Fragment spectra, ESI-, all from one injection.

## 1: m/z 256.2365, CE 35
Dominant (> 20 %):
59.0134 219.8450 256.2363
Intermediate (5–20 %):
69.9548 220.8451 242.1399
Ion formula C16H31O2-; adduct and structure open. The selected precursor is its M+1 isotope peak. Eluted at 3.6 min.

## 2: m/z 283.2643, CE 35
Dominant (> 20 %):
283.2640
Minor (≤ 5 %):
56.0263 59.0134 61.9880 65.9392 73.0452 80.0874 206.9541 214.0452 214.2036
Ion formula probably C18H35O2-. Eluted at 3.6 min.

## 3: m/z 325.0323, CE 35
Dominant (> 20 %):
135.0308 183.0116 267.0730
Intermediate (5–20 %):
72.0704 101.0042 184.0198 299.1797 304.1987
Ion C10H11ClN4NaO5-, likely [M+Na-2H]- of C10H13ClN4O5; structure open. Another ion of the same compound would help confirm this. Eluted at 3.6 min.
Fragment ions: 267.0730: C10H11N4O5- | 135.0308: C5H3N4O-

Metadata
Sample origin: Vibrio cholerae
Instrument: Thermo Fusion Orbitrap
This injection: method: hilic neg; strain: N16961 background; material: bacterial cells
Title: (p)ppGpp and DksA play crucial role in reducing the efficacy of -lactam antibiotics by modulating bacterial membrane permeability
